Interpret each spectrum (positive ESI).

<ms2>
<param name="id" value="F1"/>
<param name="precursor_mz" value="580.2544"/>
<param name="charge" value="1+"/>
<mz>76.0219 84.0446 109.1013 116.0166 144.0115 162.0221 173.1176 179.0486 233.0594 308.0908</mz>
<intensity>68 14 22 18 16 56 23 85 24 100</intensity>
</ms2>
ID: By mass alone: 173.1176 C9H17O3+, 109.1013 C8H13+, 84.0446 C4H6NO+. No formula scored well. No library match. Elutes at 8.8 min.

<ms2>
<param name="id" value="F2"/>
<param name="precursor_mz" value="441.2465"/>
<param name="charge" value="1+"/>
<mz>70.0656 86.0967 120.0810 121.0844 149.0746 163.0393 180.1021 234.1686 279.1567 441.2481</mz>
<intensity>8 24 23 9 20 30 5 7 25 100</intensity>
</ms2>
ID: By mass alone: 120.0810 C8H10N+, 86.0967 C5H12N+, 70.0656 C4H8N+. No formula scored well. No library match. Elutes at 8.8 min.

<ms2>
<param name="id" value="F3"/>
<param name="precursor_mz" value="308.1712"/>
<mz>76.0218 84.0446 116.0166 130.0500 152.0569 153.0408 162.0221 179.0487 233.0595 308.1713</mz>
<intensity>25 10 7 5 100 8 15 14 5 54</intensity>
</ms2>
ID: Ion formula probably C13H26NO7+. The call may need more than this one scan. Some main peaks are unassigned, so the spectrum may be mixed. Elutes at 8.9 min.

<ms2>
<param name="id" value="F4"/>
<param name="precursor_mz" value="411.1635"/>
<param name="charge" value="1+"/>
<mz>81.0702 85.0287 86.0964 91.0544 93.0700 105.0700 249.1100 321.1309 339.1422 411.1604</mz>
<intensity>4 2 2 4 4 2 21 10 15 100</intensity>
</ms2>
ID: Losses from the precursor: C6H10O5 to 249.1100. By mass alone: 105.0700 C8H9+, 93.0700 C7H9+, 91.0544 C7H7+, 86.0964 C5H12N+, 85.0287 C4H5O2+, 81.0702 C6H9+. No formula scored well. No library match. Elutes at 8.9 min.

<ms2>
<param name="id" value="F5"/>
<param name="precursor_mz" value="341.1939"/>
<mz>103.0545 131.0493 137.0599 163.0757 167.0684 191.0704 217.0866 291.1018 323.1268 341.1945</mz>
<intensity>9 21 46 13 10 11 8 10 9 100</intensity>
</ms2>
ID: By mass alone: 103.0545 C8H7+. No formula scored well. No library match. Elutes at 8.9 min.

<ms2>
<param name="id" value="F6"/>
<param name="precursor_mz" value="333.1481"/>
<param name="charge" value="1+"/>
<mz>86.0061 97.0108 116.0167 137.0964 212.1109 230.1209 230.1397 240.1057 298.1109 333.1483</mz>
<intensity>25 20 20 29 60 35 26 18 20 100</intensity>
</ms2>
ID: C14H25N2O5S+; most likely C14H24N2O5S as [M+H]+. No structure assigned. Elutes at 9.0 min.
Peak assignments: 333.1483 C14H25N2O5S+ precursor; 298.1109 C14H20NO4S+; 240.1057 C12H18NO2S+; 230.1397 C11H20NO4+; 230.1209 C11H20NO2S+; 212.1109 C11H18NOS+; 137.0964 C9H13O+; 116.0167 C4H6NOS+; 97.0108 C5H5S+; 86.0061 C3H4NS+
Chance of each structure for C14H24N2O5S [M+H]+: 0.17 O=C(O)CCCCCCCC1NC(C(=O)NCC(=O)O)CS1 (in silico); 0.83 other

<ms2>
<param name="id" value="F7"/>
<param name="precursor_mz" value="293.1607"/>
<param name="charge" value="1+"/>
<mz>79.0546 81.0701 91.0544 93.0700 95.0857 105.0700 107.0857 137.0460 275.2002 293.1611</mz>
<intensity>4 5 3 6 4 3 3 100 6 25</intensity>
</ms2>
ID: Candidate ion formulas, none certain: C14H21N4O3+ (94% of fragment height); C14H29O2S2+ (94% of fragment height). Top candidate: [M+H]+ of C14H20N4O3. If C14H21N4O3+: fragment formulas: 137.0460 C5H5N4O+, 95.0857 C7H11+, 93.0700 C7H9+, 81.0701 C6H9+. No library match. Elutes at 9.0 min.

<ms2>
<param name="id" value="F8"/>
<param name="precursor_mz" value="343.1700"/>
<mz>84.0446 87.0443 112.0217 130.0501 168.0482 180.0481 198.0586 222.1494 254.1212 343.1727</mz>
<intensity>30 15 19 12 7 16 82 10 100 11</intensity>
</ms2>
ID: By mass alone: 130.0501 C5H8NO3+, 87.0443 C4H7O2+, 84.0446 C4H6NO+. Candidate ion formulas, none certain: C16H27N2O4S+ (100% of fragment height). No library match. Elutes at 9.0 min.

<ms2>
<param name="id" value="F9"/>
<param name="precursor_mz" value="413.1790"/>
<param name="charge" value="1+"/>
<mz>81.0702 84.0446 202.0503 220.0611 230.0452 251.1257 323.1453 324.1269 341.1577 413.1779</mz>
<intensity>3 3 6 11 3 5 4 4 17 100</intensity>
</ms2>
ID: Losses from the precursor: C6H10O5 to 251.1257. By mass alone: 84.0446 C4H6NO+, 81.0702 C6H9+. No formula scored well. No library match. Elutes at 9.0 min.

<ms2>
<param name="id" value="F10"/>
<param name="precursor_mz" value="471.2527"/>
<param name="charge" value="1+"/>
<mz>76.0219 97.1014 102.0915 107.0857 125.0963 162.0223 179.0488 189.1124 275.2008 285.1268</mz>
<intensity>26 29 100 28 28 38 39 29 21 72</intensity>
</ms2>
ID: Ion formula probably C23H39N2O6S+. Elutes at 9.0 min.
Peak assignments: 285.1268 C13H21N2O3S+; 275.2008 C18H27O2+; 189.1124 C9H17O4+; 162.0223 C5H8NO3S+; 125.0963 C8H13O+; 107.0857 C8H11+; 102.0915 C5H12NO+; 97.1014 C7H13+; 76.0219 C2H6NS+

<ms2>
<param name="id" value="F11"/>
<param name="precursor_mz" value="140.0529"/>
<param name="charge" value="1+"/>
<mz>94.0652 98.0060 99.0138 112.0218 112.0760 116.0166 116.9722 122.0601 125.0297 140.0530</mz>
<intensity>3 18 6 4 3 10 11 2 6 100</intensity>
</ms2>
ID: Ion formula probably C7H10NS+. Elutes at 9.0 min.
Peak assignments: 140.0530 C7H10NS+ precursor; 125.0297 C6H7NS+•; 112.0218 C5H6NS+; 98.0060 C4H4NS+; 94.0652 C6H8N+
Chance of each structure for C7H11NOS [M+H-H2O]+: 0.24 1-(1,3-thiazol-2-yl)butan-1-ol, CCCC(O)c1nccs1; 0.03 2-methyl-1-(1,3-thiazol-2-yl)propan-1-ol, CC(C)C(O)c1nccs1; 0.73 other

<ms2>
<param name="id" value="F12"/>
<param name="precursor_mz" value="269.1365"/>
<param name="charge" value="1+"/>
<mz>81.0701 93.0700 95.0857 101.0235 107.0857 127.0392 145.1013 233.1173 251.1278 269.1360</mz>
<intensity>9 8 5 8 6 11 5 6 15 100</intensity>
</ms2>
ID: By mass alone: 145.1013 C11H13+, 107.0857 C8H11+, 101.0235 C4H5O3+, 95.0857 C7H11+, 93.0700 C7H9+, 81.0701 C6H9+. No formula scored well. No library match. Elutes at 9.1 min.

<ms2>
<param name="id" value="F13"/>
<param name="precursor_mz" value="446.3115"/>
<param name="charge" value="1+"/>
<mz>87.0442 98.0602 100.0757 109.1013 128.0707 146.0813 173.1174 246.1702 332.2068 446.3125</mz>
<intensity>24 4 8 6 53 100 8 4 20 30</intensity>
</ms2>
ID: Ion formula probably C23H44NO7+. Elutes at 9.1 min.
Peak assignments: 446.3125 C23H44NO7+ precursor; 332.2068 C16H30NO6+; 246.1702 C12H24NO4+; 173.1174 C9H17O3+; 146.0813 C6H12NO3+; 128.0707 C6H10NO2+; 109.1013 C8H13+; 100.0757 C5H10NO+; 98.0602 C5H8NO+; 87.0442 C4H7O2+

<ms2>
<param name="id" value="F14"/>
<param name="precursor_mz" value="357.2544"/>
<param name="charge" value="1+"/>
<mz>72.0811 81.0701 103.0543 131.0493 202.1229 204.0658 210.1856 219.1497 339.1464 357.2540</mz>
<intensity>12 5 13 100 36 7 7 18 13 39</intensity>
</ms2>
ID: Ion formula probably C22H33N2O2+. Elutes at 9.1 min.
Peak assignments: 357.2540 C22H33N2O2+ precursor; 219.1497 C13H19N2O+; 210.1856 C13H24NO+; 202.1229 C13H16NO+; 131.0493 C9H7O+; 103.0543 C8H7+; 81.0701 C6H9+; 72.0811 C4H10N+

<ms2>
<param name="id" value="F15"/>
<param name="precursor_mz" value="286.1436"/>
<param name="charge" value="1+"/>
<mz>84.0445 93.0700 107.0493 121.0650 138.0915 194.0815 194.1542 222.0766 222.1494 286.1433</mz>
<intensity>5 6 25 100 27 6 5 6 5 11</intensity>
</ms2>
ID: Tentatively 3-(4-hydroxyphenyl)-N-[2-(4-hydroxyphenyl)ethyl]propanamide, O=C(CCc1ccc(O)cc1)NCCc1ccc(O)cc1 (C17H19NO3, [M+H]+). Elutes at 9.1 min.
Peak assignments: 286.1433 C17H20NO3+ precursor; 194.0815 C10H12NO3+; 138.0915 C8H12NO+; 121.0650 C8H9O+; 107.0493 C7H7O+; 93.0700 C7H9+; 84.0445 C4H6NO+
Chance of each structure for C17H19NO3 [M+H]+: 0.69 3-(4-hydroxyphenyl)-N-[2-(4-hydroxyphenyl)ethyl]propanamide, O=C(CCc1ccc(O)cc1)NCCc1ccc(O)cc1; 0.31 other

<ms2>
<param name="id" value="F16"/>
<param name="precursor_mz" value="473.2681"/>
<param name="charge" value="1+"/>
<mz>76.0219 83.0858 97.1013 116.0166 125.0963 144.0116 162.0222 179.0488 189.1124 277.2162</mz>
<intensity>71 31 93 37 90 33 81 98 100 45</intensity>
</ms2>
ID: Candidate ion formulas, none certain: C23H41N2O6S+ (100% of fragment height). If C23H41N2O6S+: main product ions: 277.2162 C18H29O2+, 189.1124 C9H17O4+, 162.0222 C5H8NO3S+, 144.0116 C5H6NO2S+, 125.0963 C8H13O+, 116.0166 C4H6NOS+, 97.1013 C7H13+, 83.0858 C6H11+, 76.0219 C2H6NS+. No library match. Elutes at 9.1 min.

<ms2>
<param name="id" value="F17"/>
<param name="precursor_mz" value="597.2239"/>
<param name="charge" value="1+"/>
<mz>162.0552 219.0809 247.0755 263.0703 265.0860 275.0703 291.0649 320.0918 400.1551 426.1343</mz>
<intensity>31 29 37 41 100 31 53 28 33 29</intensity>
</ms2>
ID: Candidate ion formulas, none certain: C34H33N2O8+ (100% of fragment height). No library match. Elutes at 9.2 min.

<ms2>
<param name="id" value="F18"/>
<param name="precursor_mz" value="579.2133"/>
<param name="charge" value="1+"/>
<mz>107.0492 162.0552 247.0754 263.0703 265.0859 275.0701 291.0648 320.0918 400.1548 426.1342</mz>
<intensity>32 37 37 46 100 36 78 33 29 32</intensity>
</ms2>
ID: Candidate ion formulas, none certain: C34H31N2O7+ (100% of fragment height). Top candidate: [M+H]+ of C34H30N2O7. If C34H31N2O7+: fragments: 426.1342 C26H20NO5+, 400.1548 C25H22NO4+, 320.0918 C19H14NO4+, 291.0648 C18H11O4+, 275.0701 C18H11O3+, 265.0859 C17H13O3+, 263.0703 C17H11O3+, 247.0754 C17H11O2+, 162.0552 C9H8NO2+, 107.0492 C7H7O+. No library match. Elutes at 9.2 min.

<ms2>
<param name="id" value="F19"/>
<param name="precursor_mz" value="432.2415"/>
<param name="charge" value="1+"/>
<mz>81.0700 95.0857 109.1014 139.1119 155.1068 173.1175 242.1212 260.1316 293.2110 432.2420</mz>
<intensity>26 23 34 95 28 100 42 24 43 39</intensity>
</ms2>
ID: Ion formula probably C21H38NO6S+. A better scan would help confirm this. Elutes at 9.2 min.
Peak assignments: 432.2420 C21H38NO6S+ precursor; 293.2110 C18H29O3+; 260.1316 C12H22NO3S+; 242.1212 C12H20NO2S+; 173.1175 C9H17O3+; 155.1068 C9H15O2+; 139.1119 C9H15O+; 109.1014 C8H13+; 95.0857 C7H11+; 81.0700 C6H9+

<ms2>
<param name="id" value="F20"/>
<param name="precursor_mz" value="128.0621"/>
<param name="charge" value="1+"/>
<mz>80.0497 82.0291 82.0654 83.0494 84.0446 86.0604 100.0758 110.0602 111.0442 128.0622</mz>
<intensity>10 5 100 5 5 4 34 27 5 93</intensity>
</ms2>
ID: No formula scored well. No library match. Elutes at 9.3 min.

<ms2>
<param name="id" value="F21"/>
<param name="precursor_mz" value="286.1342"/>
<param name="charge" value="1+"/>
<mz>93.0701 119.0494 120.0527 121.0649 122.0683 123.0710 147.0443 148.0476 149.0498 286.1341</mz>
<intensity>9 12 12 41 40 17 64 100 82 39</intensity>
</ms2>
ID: By mass alone: 93.0701 C7H9+. No formula scored well. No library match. Elutes at 9.3 min.

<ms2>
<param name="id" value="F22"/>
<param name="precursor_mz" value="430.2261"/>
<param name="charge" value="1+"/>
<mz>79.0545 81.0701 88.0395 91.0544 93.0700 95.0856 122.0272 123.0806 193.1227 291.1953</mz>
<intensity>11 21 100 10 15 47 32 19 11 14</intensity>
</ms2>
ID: C21H36NO6S+; most likely C21H35NO6S as [M+H]+. No structure assigned. Elutes at 9.4 min.
Peak assignments: 291.1953 C18H27O3+; 193.1227 C12H17O2+; 123.0806 C8H11O+; 122.0272 C3H8NO2S+; 95.0856 C7H11+; 93.0700 C7H9+; 91.0544 C7H7+; 88.0395 C3H6NO2+; 81.0701 C6H9+; 79.0545 C6H7+

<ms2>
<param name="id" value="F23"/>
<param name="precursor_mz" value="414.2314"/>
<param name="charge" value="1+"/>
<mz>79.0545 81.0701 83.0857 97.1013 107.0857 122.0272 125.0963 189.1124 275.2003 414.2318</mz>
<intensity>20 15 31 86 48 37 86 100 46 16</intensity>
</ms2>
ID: C21H36NO5S+; most likely C21H35NO5S as [M+H]+. No structure assigned. Elutes at 9.4 min.
Peak assignments: 414.2318 C21H36NO5S+ precursor; 275.2003 C18H27O2+; 189.1124 C9H17O4+; 125.0963 C8H13O+; 122.0272 C3H8NO2S+; 107.0857 C8H11+; 97.1013 C7H13+; 83.0857 C6H11+; 81.0701 C6H9+; 79.0545 C6H7+
Chance of each structure for C21H35NO5S [M+H]+: 0.17 CCC=CCC=CC(CC(=O)CCCCCCCC(=O)O)SCC(N)C(=O)O (in silico); 0.83 other

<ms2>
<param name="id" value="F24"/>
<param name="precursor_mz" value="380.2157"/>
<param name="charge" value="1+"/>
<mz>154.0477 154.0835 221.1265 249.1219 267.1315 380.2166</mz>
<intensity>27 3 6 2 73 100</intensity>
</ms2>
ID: C17H31N3NaO5+; most likely C17H31N3O5 as [M+Na]+. No structure assigned. Elutes at 9.4 min.
Peak assignments: 380.2166 C17H31N3NaO5+ precursor; 267.1315 C11H20N2NaO4+; 221.1265 C10H18N2NaO2+; 154.0835 C6H13NNaO2+; 154.0477 C5H9NNaO3+

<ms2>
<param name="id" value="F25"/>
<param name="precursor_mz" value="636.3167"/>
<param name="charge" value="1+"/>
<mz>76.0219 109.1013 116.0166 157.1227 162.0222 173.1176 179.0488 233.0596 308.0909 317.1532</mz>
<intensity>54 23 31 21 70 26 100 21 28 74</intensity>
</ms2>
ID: C28H50N3O11S+; most likely C28H49N3O11S as [M+H]+. No structure assigned. Elutes at 9.5 min.
Peak assignments: 173.1176 C9H17O3+; 162.0222 C5H8NO3S+; 157.1227 C9H17O2+; 116.0166 C4H6NOS+; 109.1013 C8H13+; 76.0219 C2H6NS+

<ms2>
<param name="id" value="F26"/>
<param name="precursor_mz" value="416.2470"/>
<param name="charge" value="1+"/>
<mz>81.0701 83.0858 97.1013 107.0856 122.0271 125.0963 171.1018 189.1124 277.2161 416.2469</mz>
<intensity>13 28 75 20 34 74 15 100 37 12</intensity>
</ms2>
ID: C21H38NO5S+; most likely C21H37NO5S as [M+H]+. No structure assigned. Elutes at 9.6 min.
Peak assignments: 416.2469 C21H38NO5S+ precursor; 277.2161 C18H29O2+; 189.1124 C9H17O4+; 171.1018 C9H15O3+; 125.0963 C8H13O+; 122.0271 C3H8NO2S+; 107.0856 C8H11+; 97.1013 C7H13+; 83.0858 C6H11+; 81.0701 C6H9+
Chance of each structure for C21H37NO5S [M+H]+: 0.15 CCCCCC=CC(CC(=O)CCCCCCCC(=O)O)SCC(N)C(=O)O (in silico); 0.85 other

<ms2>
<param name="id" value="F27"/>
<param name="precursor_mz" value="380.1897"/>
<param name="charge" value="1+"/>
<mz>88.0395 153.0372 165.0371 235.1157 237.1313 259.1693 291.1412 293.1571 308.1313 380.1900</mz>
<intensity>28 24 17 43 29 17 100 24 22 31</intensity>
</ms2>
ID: C20H30NO4S+; most likely C20H29NO4S as [M+H]+. No structure assigned. Elutes at 9.6 min.
Peak assignments: 380.1900 C20H30NO4S+ precursor; 308.1313 C16H22NO3S+; 293.1571 C17H25O2S+; 291.1412 C17H23O2S+; 259.1693 C17H23O2+; 237.1313 C14H21OS+; 235.1157 C14H19OS+; 165.0371 C9H9OS+; 153.0372 C8H9OS+; 88.0395 C3H6NO2+

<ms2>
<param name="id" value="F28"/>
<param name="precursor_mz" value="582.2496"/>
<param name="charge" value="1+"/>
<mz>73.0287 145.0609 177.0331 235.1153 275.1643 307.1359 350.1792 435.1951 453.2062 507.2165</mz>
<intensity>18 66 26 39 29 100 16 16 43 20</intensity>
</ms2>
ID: Ion formula probably C27H40N3O9S+. Another ion of the same compound would help confirm this. Elutes at 9.6 min.
Peak assignments: 507.2165 C25H35N2O7S+; 453.2062 C22H33N2O6S+; 435.1951 C22H31N2O5S+; 350.1792 C19H28NO3S+; 307.1359 C17H23O3S+; 275.1643 C17H23O3+; 235.1153 C14H19OS+; 145.0609 C5H9N2O3+; 73.0287 C3H5O2+

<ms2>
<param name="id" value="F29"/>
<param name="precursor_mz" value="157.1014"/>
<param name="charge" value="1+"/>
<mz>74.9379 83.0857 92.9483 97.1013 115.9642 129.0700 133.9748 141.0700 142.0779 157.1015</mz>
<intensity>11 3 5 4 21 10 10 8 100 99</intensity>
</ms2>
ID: Ion formula probably C12H13+. Elutes at 9.6 min.
Peak assignments: 157.1015 C12H13+ precursor; 142.0779 C11H10+•; 141.0700 C11H9+; 129.0700 C10H9+

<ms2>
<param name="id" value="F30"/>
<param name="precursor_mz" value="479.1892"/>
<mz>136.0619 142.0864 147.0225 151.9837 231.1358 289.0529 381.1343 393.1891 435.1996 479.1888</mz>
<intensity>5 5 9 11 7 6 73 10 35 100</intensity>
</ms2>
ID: Ion formula C22H32NaO10+; adduct and structure open. A better scan would help confirm this. Elutes at 9.7 min.

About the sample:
Sample origin: Solanum lycopersicum
Instrument: Q Exactive
Material: Mesocarp
Extract: methanol-water (1:1)
Method: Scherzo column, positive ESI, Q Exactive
Study: Tomato Endophyte Positive Mode
MassIVE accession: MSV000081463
